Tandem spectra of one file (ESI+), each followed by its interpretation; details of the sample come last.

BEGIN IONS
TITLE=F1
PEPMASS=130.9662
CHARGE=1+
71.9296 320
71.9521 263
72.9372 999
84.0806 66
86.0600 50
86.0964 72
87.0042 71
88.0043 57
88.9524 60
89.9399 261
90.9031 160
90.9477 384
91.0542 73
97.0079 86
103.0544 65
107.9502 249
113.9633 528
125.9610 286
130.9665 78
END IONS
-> Likely inorganic or metal-containing ion. Retention time: 198 s.

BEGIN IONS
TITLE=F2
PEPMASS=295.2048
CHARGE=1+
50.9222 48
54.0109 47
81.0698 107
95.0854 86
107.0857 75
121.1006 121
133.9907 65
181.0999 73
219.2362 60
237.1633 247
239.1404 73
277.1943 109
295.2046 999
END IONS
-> C21H27O+; most likely C21H26O as [M+H]+. No structure assigned. Class: Steroids and steroid derivatives. Retention time: 214 s.
Candidates for C21H28O2 [M+H-H2O]+, with the chance of each: dydrogesterone, CC(=O)C1CCC2C3C=CC4=CC(=O)CCC4(C)C3CCC12C, p=13% | Guggulsterone e, CC=C1C(=O)CC2C3CCC4=CC(=O)CCC4(C)C3CCC12C, p=5% | not listed, p=82%
Annotated peaks: 295.2046 precursor | 277.1943 C21H25+ loss of H2O | 237.1633 C18H21+ loss of C3H6O | 121.1006 C9H13+ | 107.0857 C8H11+ | 95.0854 C7H11+ | 81.0698 C6H9+

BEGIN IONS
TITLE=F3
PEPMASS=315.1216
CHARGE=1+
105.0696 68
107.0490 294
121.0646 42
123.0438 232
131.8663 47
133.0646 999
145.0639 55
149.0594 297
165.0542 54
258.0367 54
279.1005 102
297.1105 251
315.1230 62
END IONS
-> [M+H]+ of C18H18O5; a weak lead is 6-Hydroxyenterolactone, O=C1OCC(Cc2cccc(O)c2)C1Cc1cc(O)ccc1O or something close to it. Retention time: 215 s.
Candidates for C18H18O5 [M+H]+, with the chance of each: 5-Hydroxyenterolactone, O=C1OCC(Cc2cccc(O)c2)C1Cc1cc(O)cc(O)c1, p=26% | 4'-Hydroxyenterolactone, O=C1OCC(Cc2ccc(O)c(O)c2)C1Cc1cccc(O)c1, p=10% | 4-Hydroxyenterolactone, O=C1OCC(Cc2cccc(O)c2)C1Cc1ccc(O)c(O)c1, p=8% | 6'-Hydroxyenterolactone, O=C1OCC(Cc2cc(O)ccc2O)C1Cc1cccc(O)c1, p=4% | 6-Hydroxyenterolactone, O=C1OCC(Cc2cccc(O)c2)C1Cc1cc(O)ccc1O, p=4% | not listed, p=48%
Annotated peaks: 315.1230 precursor | 297.1105 C18H17O4+ loss of H2O | 279.1005 C18H15O3+ loss of 2 H2O | 165.0542 C9H9O3+ | 149.0594 C9H9O2+ | 145.0639 C10H9O+ | 133.0646 C9H9O+ | 123.0438 C7H7O2+ | 121.0646 C8H9O+ | 107.0490 C7H7O+ | 105.0696 C8H9+

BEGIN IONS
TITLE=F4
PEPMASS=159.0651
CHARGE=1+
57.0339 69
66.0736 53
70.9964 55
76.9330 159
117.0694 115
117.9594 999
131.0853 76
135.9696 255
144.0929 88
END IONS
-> Likely inorganic or metal-containing ion. Retention time: 202 s.

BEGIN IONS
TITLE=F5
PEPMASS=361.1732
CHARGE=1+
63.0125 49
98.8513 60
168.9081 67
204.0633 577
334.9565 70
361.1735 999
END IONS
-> Tentative composition C17H26N2NaO5+. A better scan would help confirm this. Retention time: 205 s.
Annotated peaks: 361.1735 precursor | 204.0633 C9H11NNaO3+

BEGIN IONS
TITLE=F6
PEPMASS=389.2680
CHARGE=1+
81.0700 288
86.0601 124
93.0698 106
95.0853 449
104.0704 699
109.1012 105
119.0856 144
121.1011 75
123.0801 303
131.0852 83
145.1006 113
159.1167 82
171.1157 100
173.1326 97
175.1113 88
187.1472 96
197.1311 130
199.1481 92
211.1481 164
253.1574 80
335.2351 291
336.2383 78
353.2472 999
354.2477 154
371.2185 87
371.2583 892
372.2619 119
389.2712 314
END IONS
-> Tentative composition C24H37O4+. Retention time: 219 s.
Annotated peaks: 389.2712 precursor | 371.2583 C24H35O3+ loss of H2O | 353.2472 C24H33O2+ loss of 2 H2O | 211.1481 C16H19+ | 199.1481 C15H19+ | 187.1472 C14H19+ | 175.1113 C12H15O+ | 173.1326 C13H17+ | 171.1157 C13H15+ | 159.1167 C12H15+ | 145.1006 C11H13+ | 131.0852 C10H11+ | 123.0801 C8H11O+ | 121.1011 C9H13+ | 119.0856 C9H11+ | 109.1012 C8H13+ | 95.0853 C7H11+ | 93.0698 C7H9+ | 81.0700 C6H9+

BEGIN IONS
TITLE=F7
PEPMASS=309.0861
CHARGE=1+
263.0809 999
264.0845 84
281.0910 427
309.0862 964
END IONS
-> Likely Flazin, O=C(O)c1cc2c([nH]c3ccccc32)c(-c2ccc(CO)o2)n1 (C17H12N2O4, [M+H]+). Retention time: 228 s.
Candidates for C17H12N2O4 [M+H]+, with the chance of each: Flazin, O=C(O)c1cc2c([nH]c3ccccc32)c(-c2ccc(CO)o2)n1, p=75% | not listed, p=25%
Annotated peaks: 309.0862 precursor | 281.0910 C16H13N2O3+ loss of CO | 263.0809 C16H11N2O2+ loss of CH2O2

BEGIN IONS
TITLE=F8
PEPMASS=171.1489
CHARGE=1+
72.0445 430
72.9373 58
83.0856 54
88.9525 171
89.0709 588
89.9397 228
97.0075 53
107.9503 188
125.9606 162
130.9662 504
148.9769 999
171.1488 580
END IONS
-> Tentative composition C9H19N2O+. Some main peaks are unassigned, so the spectrum may be mixed. Retention time: 198 s.

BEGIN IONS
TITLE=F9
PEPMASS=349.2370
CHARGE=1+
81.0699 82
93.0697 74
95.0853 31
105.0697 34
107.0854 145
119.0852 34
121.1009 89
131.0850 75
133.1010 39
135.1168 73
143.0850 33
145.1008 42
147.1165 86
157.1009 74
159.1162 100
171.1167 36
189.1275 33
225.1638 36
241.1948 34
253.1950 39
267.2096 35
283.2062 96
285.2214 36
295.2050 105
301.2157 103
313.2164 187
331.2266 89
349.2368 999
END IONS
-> [M+H]+ of C21H32O4; best candidate, uncertain: Alfadolone, CC12CC(=O)C3C(CCC4CC(O)CCC43C)C1CCC2C(=O)CO. Class: Steroids and steroid derivatives. Retention time: 207 s.
Candidates for C21H32O4 [M+H]+, with the chance of each: Alfadolone, CC12CC(=O)C3C(CCC4CC(O)CCC43C)C1CCC2C(=O)CO, p=60% | CC(=O)C1(O)CCC2C3CCC4CC(O)CCC4(C)C3C(=O)CC21C, p=7% | CC12CCCCC1CCC1C2C2CC3(C(O)O2)C(C(=O)CO)CCC13, p=5% | CC12CCC(O)CC1CCC1C2C(=O)CC2(C)C1CCC(=O)C2(C)O, p=4% | not listed, p=24%
Annotated peaks: 349.2368 precursor | 331.2266 C21H31O3+ loss of H2O | 313.2164 C21H29O2+ loss of 2 H2O | 301.2157 C20H29O2+ loss of CH4O2 | 295.2050 C21H27O+ loss of 3 H2O | 285.2214 C20H29O+ loss of CH2O2 + H2O | 283.2062 C20H27O+ loss of CH6O3 | 267.2096 C20H27+ loss of CH6O4 | 253.1950 C19H25+ loss of C2H8O4 | 241.1948 C18H25+ | 189.1275 C13H17O+ | 171.1167 C13H15+ | 159.1162 C12H15+ | 157.1009 C12H13+ | 147.1165 C11H15+ | 145.1008 C11H13+ | 143.0850 C11H11+ | 135.1168 C10H15+ | 133.1010 C10H13+ | 131.0850 C10H11+ | 121.1009 C9H13+ | 119.0852 C9H11+ | 107.0854 C8H11+ | 105.0697 C8H9+ | 95.0853 C7H11+ | 93.0697 C7H9+ | 81.0699 C6H9+

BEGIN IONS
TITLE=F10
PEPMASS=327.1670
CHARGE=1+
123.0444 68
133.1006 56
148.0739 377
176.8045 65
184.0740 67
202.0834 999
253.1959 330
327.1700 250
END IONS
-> Tentative composition C17H24N2NaO3+. Retention time: 198 s.
Annotated peaks: 327.1700 precursor | 202.0834 C10H13NNaO2+ | 184.0740 C10H11NNaO+ | 148.0739 C7H11NNaO+ | 133.1006 C10H13+ | 123.0444 C7H7O2+

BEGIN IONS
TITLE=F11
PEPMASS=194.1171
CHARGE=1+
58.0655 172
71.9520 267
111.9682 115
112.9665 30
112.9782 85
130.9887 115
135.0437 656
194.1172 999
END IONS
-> C11H16NO2+; most likely C11H16NO2 as [M]+. No structure assigned. Retention time: 218 s.
Candidates for C11H16NO2 [M]+, with the chance of each: (4-carboxyphenyl)methyl-trimethylazanium, C[N+](C)(C)Cc1ccc(C(=O)O)cc1, p=48% | (3-carboxyphenyl)methyl-trimethylazanium, C[N+](C)(C)Cc1cccc(C(=O)O)c1, p=3% | not listed, p=49%
Annotated peaks: 194.1172 precursor | 135.0437 C8H7O2+ loss of C3H9N | 58.0655 C3H8N+

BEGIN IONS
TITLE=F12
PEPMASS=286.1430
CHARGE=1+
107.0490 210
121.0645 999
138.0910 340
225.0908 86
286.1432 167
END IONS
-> Likely 3-(4-hydroxyphenyl)-N-[2-(4-hydroxyphenyl)ethyl]propanamide, O=C(CCc1ccc(O)cc1)NCCc1ccc(O)cc1 (C17H19NO3, [M+H]+). Class: Phenols. Retention time: 197 s.
Candidates for C17H19NO3 [M+H]+, with the chance of each: 3-(4-hydroxyphenyl)-N-[2-(4-hydroxyphenyl)ethyl]propanamide, O=C(CCc1ccc(O)cc1)NCCc1ccc(O)cc1, p=72% | not listed, p=28%
Annotated peaks: 286.1432 precursor | 225.0908 C15H13O2+ loss of C2H7NO | 138.0910 C8H12NO+ (piece *NCCc1ccc(O)cc1) | 121.0645 C8H9O+ (piece *CCc1ccc(O)cc1) | 107.0490 C7H7O+ hydroxybenzyl

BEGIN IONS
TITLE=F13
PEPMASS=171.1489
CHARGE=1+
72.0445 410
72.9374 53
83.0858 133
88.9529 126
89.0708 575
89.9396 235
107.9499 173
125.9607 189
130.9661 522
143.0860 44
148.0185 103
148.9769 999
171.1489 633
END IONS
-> Tentative composition C9H19N2O+. Some main peaks are unassigned, so the spectrum may be mixed. Retention time: 221 s.

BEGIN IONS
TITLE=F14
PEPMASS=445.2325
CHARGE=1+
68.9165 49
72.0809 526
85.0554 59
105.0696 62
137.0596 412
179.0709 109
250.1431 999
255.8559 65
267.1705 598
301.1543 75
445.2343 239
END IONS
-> [M+H]+ of C24H32N2O6; best candidate, uncertain: JBIR-94, COc1cc(CCC(=O)NCCCCNC(=O)CCc2ccc(O)c(OC)c2)ccc1O. Retention time: 203 s.
Candidates for C24H32N2O6 [M+H]+, with the chance of each: JBIR-94, COc1cc(CCC(=O)NCCCCNC(=O)CCc2ccc(O)c(OC)c2)ccc1O, p=69% | not listed, p=31%
Annotated peaks: 445.2343 precursor | 301.1543 C17H21N2O3+ | 267.1705 C14H23N2O3+ | 250.1431 C14H20NO3+ | 179.0709 C10H11O3+ | 137.0596 C8H9O2+ | 105.0696 C8H9+ | 72.0809 C4H10N+

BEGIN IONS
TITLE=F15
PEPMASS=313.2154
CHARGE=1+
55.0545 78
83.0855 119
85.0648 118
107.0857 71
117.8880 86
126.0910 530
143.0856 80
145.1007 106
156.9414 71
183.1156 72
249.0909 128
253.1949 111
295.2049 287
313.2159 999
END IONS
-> Tentative composition C21H29O2+. Retention time: 200 s.
Annotated peaks: 313.2159 precursor | 295.2049 C21H27O+ loss of H2O | 253.1949 C19H25+ loss of C2H4O2 | 183.1156 C14H15+ | 145.1007 C11H13+ | 143.0856 C11H11+ | 107.0857 C8H11+ | 85.0648 C5H9O+ | 83.0855 C6H11+ | 55.0545 C4H7+

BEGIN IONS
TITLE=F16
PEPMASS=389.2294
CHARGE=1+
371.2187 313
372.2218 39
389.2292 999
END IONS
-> [M+Na]+ of C21H34O5; best candidate, uncertain: Arbaprostil, CCCCCC(C)(O)C=CC1C(O)CC(=O)C1CC=CCCCC(=O)O. Class: Fatty Acyls. Retention time: 203 s.
Candidates for C21H34O5 [M+Na]+, with the chance of each: Arbaprostil, CCCCCC(C)(O)C=CC1C(O)CC(=O)C1CC=CCCCC(=O)O, p=65% | Prostaglandin E2 methyl ester, CCCCCC(O)C=CC1C(O)CC(=O)C1CC=CCCCC(=O)OC, p=4% | CCCCCC(O)C=CC1C(CCCCCCC(=O)O)=C(C=O)CC1O, p=3% | not listed, p=28%
Annotated peaks: 389.2292 precursor | 371.2187 C21H32NaO4+ loss of H2O

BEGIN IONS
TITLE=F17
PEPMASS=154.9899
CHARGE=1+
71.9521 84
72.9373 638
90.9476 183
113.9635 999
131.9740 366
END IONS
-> Likely inorganic or metal-containing ion. Retention time: 221 s.

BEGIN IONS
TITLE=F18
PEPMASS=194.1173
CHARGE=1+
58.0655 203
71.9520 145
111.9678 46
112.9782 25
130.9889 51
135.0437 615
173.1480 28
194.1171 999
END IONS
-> C11H16NO2+; most likely C11H16NO2 as [M]+. No structure assigned. Retention time: 197 s.
Candidates for C11H16NO2 [M]+, with the chance of each: (4-carboxyphenyl)methyl-trimethylazanium, C[N+](C)(C)Cc1ccc(C(=O)O)cc1, p=48% | (3-carboxyphenyl)methyl-trimethylazanium, C[N+](C)(C)Cc1cccc(C(=O)O)c1, p=3% | not listed, p=49%
Annotated peaks: 194.1171 precursor | 135.0437 C8H7O2+ loss of C3H9N | 58.0655 C3H8N+

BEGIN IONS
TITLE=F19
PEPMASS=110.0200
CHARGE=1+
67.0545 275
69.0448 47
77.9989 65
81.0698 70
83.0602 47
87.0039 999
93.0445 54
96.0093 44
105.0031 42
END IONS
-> Unassigned. Retention time: 226 s.

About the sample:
Organism: Rattus norvegicus
Acquired on: Q Exactive
Study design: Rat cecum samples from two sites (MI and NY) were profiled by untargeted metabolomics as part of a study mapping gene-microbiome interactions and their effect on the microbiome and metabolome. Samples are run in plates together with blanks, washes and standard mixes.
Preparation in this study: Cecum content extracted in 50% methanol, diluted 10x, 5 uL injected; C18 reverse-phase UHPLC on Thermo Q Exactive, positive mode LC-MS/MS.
Material: cecum
Setting: site MI
Method: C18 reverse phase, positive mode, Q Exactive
Extract: 50% MeOH
Project: CMI - SEED - Cecum Metabolomics
Accession: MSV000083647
